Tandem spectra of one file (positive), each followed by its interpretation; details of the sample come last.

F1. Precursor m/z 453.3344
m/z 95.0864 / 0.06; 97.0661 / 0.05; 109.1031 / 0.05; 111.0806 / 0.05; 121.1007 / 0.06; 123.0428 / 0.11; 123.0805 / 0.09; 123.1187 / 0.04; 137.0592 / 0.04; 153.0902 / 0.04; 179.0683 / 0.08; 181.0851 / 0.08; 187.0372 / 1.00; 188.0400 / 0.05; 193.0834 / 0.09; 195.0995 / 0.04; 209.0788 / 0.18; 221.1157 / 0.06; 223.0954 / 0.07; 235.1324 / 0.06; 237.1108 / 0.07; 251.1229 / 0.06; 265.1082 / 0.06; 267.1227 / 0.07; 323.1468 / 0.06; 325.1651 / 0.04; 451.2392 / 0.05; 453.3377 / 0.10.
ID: Tentative composition C28H46NaO3+. Eluted at 10.6 min.
Peak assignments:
95.0864: C7H11+
97.0661: C6H9O+
111.0806: C7H11O+
123.1187: C9H15+
179.0683: C8H12NaO3+
181.0851: C8H14NaO3+
187.0372: C9H8NaO3+
193.0834: C9H14NaO3+
195.0995: C9H16NaO3+
221.1157: C11H18NaO3+
235.1324: C12H20NaO3+
453.3377: C28H46NaO3+ (precursor)

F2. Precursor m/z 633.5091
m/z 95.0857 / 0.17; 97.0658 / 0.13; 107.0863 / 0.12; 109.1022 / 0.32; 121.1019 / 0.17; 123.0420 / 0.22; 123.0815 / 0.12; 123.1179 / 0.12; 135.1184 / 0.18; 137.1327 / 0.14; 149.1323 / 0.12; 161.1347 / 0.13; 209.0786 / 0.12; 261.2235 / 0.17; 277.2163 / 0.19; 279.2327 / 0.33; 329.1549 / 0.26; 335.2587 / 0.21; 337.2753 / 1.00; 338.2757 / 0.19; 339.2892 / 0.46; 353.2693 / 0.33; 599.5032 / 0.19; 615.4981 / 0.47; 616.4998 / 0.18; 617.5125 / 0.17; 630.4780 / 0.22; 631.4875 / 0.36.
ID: [M+H]+ of C39H68O6; a weak lead is CCCCCC=CCC=CCCCCCCCC(=O)OCC(COO)OC(=O)CCCCCCCC=CCC=CCCCCC or something close to it. Likely class: Glycerolipids. Eluted at 10.6 min.
Peak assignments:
95.0857: C7H11+
97.0658: C6H9O+
107.0863: C8H11+
109.1022: C8H13+
121.1019: C9H13+
123.1179: C9H15+
135.1184: C10H15+
137.1327: C10H17+
149.1323: C11H17+
261.2235: C18H29O+
277.2163: C18H29O2+
279.2327: C18H31O2+
335.2587: C21H35O3+
337.2753: C21H37O3+
353.2693: C21H37O4+
615.4981: C39H67O5+ (loss of H2O)

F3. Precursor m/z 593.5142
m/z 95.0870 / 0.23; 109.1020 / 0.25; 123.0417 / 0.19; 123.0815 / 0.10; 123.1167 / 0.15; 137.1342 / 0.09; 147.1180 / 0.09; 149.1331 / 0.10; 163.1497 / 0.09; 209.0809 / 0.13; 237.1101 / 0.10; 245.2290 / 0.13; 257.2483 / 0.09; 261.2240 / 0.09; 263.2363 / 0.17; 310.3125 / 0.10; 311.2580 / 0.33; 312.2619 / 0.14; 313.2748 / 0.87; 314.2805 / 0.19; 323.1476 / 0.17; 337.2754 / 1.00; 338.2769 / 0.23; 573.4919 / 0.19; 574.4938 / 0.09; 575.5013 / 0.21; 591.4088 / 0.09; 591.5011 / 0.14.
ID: Likely formula C37H68O5 ([M+H]+, ion C37H69O5+). Likely class: Glycerolipids. Eluted at 10.6 min.
Peak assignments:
95.0870: C7H11+
109.1020: C8H13+
123.1167: C9H15+
137.1342: C10H17+
147.1180: C11H15+
149.1331: C11H17+
163.1497: C12H19+
245.2290: C18H29+
257.2483: C16H33O2+
261.2240: C18H29O+
311.2580: C19H35O3+
313.2748: C19H37O3+
337.2754: C21H37O3+

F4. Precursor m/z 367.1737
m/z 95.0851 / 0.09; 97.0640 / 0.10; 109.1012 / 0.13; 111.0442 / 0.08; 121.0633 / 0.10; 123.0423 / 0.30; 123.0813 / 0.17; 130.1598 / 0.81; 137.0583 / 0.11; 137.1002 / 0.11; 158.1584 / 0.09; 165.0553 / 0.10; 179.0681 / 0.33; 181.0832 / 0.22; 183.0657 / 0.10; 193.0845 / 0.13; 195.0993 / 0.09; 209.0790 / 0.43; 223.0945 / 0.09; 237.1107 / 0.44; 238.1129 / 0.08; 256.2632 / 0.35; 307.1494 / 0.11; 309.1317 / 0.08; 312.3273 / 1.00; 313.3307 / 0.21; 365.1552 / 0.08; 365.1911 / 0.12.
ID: Tentative composition C17H28NaO7+. Some main peaks are unassigned, so the spectrum may be mixed. Eluted at 10.6 min.

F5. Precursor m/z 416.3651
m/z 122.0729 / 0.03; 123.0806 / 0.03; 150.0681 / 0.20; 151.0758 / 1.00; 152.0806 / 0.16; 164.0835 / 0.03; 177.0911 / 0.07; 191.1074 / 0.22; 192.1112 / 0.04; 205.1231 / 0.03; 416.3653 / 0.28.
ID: Ranked ion formulas (unconfirmed): C26H46N3O+ (score 0.66, explains 77%). Top candidate: [M+H]+ of C26H45N3O. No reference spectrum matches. Eluted at 10.7 min.

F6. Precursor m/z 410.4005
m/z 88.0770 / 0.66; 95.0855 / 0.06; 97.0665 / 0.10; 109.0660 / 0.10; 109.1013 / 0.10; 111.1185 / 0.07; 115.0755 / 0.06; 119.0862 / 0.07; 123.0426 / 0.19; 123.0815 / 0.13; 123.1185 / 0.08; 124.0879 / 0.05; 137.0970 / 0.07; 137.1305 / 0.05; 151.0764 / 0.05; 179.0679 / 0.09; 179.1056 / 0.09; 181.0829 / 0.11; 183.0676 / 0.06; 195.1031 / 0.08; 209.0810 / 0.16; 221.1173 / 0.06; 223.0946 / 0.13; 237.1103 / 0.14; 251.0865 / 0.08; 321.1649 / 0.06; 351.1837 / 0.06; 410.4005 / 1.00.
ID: Ranked ion formulas (unconfirmed): C26H52NO2+ (score 0.52, explains 51%). Top candidate: [M+H]+ of C26H51NO2. Under C26H52NO2+: main product ions: 137.0970 C9H13O+, 123.1185 C9H15+, 119.0862 C9H11+, 115.0755 C6H11O2+, 111.1185 C8H15+, 109.1013 C8H13+, 109.0660 C7H9O+, 97.0665 C6H9O+, 95.0855 C7H11+, 88.0770 C4H10NO+. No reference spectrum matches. Eluted at 10.7 min.

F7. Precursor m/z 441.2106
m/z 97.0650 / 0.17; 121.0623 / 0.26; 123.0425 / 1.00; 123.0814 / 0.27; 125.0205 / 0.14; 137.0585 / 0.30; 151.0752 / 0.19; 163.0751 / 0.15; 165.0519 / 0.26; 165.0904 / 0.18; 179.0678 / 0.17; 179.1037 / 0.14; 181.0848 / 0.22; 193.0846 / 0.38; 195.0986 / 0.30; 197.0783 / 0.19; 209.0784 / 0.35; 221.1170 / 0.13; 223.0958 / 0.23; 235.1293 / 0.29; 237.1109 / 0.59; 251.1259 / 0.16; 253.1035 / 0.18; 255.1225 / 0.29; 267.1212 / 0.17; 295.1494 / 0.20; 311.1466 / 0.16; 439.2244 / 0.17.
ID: Likely formula C20H34O9 ([M+Na]+, ion C20H34NaO9+). Eluted at 10.7 min.
Peak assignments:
97.0650: C6H9O+
121.0623: C6H10NaO+
151.0752: C9H11O2+
163.0751: C8H12NaO2+
165.0904: C8H14NaO2+
179.0678: C8H12NaO3+
181.0848: C8H14NaO3+
193.0846: C9H14NaO3+
221.1170: C11H18NaO3+
223.0958: C10H16NaO4+
251.1259: C12H20NaO4+
255.1225: C11H20NaO5+
267.1212: C12H20NaO5+
311.1466: C14H24NaO6+

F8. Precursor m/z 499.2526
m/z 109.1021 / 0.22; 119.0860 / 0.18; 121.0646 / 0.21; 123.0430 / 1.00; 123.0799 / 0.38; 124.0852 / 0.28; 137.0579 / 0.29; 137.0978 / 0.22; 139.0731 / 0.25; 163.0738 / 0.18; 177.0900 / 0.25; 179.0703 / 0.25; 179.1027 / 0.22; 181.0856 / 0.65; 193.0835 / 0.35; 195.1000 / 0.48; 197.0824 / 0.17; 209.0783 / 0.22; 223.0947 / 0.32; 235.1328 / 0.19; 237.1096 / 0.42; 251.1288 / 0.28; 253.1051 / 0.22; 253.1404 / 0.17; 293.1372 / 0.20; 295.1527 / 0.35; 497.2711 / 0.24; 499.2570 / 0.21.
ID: Small ions: 137.0978 C9H13O+, 119.0860 C9H11+, 109.1021 C8H13+. Formula: undetermined. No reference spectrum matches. Eluted at 10.8 min.

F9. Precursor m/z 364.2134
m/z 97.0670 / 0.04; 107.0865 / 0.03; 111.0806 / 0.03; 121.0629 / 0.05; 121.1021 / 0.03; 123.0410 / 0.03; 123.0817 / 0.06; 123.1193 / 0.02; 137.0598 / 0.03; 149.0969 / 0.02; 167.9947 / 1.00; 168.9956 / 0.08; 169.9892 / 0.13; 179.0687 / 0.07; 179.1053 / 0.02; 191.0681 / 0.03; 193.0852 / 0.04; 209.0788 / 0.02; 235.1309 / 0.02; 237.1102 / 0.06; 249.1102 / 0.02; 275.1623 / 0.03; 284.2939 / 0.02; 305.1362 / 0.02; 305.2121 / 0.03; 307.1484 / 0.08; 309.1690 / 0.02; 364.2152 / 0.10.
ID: Likely formula C21H33NS2 ([M+H]+, ion C21H34NS2+). Eluted at 10.8 min.
Candidates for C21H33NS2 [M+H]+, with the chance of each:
CCCCCCCCCCCCCCSc1nc2ccccc2s1 (in silico), p=20%
not listed, p=80%
Peak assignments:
167.9947: C7H6NS2+
364.2152: C21H34NS2+ (precursor)

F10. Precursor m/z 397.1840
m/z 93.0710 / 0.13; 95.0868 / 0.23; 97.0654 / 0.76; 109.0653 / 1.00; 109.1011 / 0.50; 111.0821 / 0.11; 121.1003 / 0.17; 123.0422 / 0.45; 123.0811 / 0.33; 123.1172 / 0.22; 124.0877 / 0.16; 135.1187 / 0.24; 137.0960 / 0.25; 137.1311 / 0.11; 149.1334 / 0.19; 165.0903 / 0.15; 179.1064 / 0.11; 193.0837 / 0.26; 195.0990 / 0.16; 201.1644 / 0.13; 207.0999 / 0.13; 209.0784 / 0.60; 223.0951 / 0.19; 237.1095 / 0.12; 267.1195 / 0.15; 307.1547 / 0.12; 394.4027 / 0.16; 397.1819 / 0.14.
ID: Small ions: 149.1334 C11H17+, 135.1187 C10H15+, 123.1172 C9H15+, 111.0821 C7H11O+, 95.0868 C7H11+, 93.0710 C7H9+. Ranked ion formulas (unconfirmed): C18H30NaO8+ (score 0.18, explains 89%). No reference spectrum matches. Eluted at 10.9 min.

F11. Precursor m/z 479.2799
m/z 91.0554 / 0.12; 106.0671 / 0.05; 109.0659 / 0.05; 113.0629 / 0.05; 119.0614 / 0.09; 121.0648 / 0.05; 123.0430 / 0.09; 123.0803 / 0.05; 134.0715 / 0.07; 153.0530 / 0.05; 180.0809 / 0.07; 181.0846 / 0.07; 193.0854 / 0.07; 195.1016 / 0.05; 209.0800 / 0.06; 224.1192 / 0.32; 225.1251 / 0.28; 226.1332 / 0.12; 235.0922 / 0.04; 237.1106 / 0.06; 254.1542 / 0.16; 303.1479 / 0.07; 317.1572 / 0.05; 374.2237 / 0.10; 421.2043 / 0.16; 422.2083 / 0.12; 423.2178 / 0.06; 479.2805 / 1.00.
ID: Precursor loses C4H8 to 423.2178. Small ions: 134.0715 C7H8N3+, 109.0659 C7H9O+, 91.0554 C7H7+. Formula: undetermined. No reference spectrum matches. Eluted at 10.9 min.

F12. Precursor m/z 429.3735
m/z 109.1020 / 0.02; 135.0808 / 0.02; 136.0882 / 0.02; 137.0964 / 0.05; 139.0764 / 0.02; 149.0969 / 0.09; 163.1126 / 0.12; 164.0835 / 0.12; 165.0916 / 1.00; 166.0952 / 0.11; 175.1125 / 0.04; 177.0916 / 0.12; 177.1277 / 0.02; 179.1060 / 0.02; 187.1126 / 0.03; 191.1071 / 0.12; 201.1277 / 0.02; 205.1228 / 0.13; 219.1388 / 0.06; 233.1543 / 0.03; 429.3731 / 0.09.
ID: Likely formula C29H48O2 ([M+H]+, ion C29H49O2+). Likely class: Prenol lipids. Eluted at 10.9 min.
Candidates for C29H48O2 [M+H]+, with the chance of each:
C=C(C)CCCC(C)CCCC(C)CCCC1(C)CCc2c(C)c(O)c(C)c(C)c2O1, p=30%
C=C(C)C(CCC(C)CCCC(C)C)CCC1(C)CCc2c(C)c(O)c(C)c(C)c2O1, p=3%
not listed, p=67%
Peak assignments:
137.0964: C9H13O+
149.0969: C10H13O+
163.1126: C11H15O+
164.0835: C10H12O2+•
165.0916: C10H13O2+
175.1125: C12H15O+
177.0916: C11H13O2+
191.1071: C12H15O2+
205.1228: C13H17O2+
219.1388: C14H19O2+
429.3731: C29H49O2+ (precursor)

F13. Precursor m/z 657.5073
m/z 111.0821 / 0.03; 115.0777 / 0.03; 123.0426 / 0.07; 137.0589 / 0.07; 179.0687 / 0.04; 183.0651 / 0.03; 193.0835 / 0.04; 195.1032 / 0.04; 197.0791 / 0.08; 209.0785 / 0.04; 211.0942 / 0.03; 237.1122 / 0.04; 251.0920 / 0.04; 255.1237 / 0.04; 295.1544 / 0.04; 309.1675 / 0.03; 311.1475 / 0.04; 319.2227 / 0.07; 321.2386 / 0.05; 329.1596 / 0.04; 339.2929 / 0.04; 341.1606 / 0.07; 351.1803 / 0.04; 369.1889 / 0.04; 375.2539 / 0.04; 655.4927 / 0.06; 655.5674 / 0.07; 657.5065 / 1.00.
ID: Tentative composition C39H70NaO6+. Eluted at 10.9 min.
Peak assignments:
111.0821: C7H11O+
179.0687: C8H12NaO3+
193.0835: C9H14NaO3+
195.1032: C11H15O3+
211.0942: C9H16NaO4+
255.1237: C13H19O5+
311.1475: C14H24NaO6+
339.2929: C21H39O3+
657.5065: C39H70NaO6+ (precursor)

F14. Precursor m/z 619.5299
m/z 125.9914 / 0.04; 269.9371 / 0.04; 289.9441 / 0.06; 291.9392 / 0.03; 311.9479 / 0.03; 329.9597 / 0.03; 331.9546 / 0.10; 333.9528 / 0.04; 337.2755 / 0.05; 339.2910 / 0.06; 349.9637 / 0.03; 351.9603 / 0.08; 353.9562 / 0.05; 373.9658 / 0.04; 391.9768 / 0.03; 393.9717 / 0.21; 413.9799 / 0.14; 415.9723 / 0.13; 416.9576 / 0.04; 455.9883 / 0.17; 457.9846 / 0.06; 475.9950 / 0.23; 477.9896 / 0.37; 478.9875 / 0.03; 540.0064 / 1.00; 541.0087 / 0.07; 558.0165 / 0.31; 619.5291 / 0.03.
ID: Tentative composition C39H71O5+. Some main peaks are unassigned, so the spectrum may be mixed. Eluted at 11.0 min.

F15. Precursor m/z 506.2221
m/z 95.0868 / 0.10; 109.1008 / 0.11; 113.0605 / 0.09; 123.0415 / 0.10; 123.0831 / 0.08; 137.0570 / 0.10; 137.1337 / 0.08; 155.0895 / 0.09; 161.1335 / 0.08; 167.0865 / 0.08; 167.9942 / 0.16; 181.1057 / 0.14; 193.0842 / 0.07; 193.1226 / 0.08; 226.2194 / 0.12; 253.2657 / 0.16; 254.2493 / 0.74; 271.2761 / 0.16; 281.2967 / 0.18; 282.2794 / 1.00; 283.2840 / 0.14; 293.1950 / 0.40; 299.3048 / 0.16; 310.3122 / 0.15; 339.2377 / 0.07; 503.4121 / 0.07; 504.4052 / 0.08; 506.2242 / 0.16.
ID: Small ions: 161.1335 C12H17+, 137.1337 C10H17+, 95.0868 C7H11+. Formula: undetermined. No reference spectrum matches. Eluted at 11.0 min.

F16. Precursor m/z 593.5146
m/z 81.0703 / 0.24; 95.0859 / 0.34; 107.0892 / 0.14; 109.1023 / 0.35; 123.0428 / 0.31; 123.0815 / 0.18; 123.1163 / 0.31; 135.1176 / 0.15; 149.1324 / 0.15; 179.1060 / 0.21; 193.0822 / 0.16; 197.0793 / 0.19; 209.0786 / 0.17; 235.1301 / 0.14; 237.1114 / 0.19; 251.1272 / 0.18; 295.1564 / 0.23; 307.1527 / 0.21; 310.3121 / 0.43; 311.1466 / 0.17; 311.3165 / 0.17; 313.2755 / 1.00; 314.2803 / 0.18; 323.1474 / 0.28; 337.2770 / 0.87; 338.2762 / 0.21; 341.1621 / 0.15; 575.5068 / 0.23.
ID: Likely formula C37H68O5 ([M+H]+, ion C37H69O5+). Eluted at 11.0 min.

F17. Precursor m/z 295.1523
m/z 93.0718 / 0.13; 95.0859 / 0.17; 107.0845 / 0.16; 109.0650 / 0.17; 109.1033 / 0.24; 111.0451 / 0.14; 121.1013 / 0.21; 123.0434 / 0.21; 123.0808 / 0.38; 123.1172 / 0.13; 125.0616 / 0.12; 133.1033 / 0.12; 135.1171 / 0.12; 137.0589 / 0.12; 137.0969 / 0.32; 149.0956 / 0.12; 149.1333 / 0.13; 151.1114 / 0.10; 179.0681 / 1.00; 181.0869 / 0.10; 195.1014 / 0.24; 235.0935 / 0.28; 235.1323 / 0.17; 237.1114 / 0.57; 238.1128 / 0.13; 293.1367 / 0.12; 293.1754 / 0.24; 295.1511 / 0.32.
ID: Tentative composition C14H24NaO5+. May be an in-source fragment. Eluted at 11.2 min.
Peak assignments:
95.0859: C7H11+
109.0650: C7H9O+
111.0451: C6H7O2+
121.1013: C9H13+
123.1172: C9H15+
135.1171: C10H15+
137.0969: C9H13O+
149.0956: C8H14NaO+
149.1333: C11H17+
151.1114: C8H16NaO+
179.0681: C8H12NaO3+
181.0869: C10H13O3+
195.1014: C9H16NaO3+
235.1323: C12H20NaO3+ (loss of C2H4O2)
295.1511: C14H24NaO5+ (precursor)

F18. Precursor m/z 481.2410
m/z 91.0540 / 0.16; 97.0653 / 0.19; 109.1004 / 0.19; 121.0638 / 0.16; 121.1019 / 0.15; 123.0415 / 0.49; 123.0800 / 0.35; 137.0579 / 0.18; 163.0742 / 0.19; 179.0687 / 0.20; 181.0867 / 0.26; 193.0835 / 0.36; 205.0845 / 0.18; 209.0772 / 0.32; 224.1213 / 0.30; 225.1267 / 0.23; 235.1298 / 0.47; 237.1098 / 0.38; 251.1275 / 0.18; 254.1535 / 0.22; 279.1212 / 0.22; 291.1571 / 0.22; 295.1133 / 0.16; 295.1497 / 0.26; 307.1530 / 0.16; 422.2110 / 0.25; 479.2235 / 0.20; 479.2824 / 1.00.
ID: Small ions: 121.1019 C9H13+. Formula: undetermined. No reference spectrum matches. Eluted at 11.2 min.

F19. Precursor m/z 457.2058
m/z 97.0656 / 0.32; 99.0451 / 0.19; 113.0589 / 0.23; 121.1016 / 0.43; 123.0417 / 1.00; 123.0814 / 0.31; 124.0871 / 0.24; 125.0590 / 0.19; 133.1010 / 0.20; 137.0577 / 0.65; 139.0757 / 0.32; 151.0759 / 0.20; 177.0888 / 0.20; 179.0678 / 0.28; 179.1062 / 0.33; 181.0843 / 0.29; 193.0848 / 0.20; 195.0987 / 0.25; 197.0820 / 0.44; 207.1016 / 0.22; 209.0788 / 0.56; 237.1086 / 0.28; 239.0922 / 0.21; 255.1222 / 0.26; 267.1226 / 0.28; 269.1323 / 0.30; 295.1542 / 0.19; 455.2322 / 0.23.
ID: Tentative composition C20H34NaO10+. This spectrum alone may not be enough to confirm it. Eluted at 11.2 min.
Peak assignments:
97.0656: C6H9O+
99.0451: C5H7O2+
113.0589: C4H10NaO2+
121.1016: C9H13+
125.0590: C5H10NaO2+
133.1010: C10H13+
139.0757: C8H11O2+
151.0759: C9H11O2+
177.0888: C9H14NaO2+
179.0678: C8H12NaO3+
179.1062: C9H16NaO2+
181.0843: C8H14NaO3+
193.0848: C9H14NaO3+
239.0922: C12H15O5+
255.1222: C11H20NaO5+
295.1542: C14H24NaO5+

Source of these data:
Source given for the study: food metagenome
Mass spectrometer: maXis
Preparation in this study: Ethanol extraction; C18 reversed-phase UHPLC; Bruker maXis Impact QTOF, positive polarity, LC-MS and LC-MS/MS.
Study design: Untargeted metabolomics of food samples from an Amazonian community along an urbanization gradient, compared with foods from a New York setting. Foods were extracted in ethanol and profiled by LC-MS/MS; no intervention design.
Setting: Amazon food
Food: Green fried plaintain
Extract: ethanol
Material: food
Method: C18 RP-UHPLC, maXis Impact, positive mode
Study: UrbanizationGradient Foods
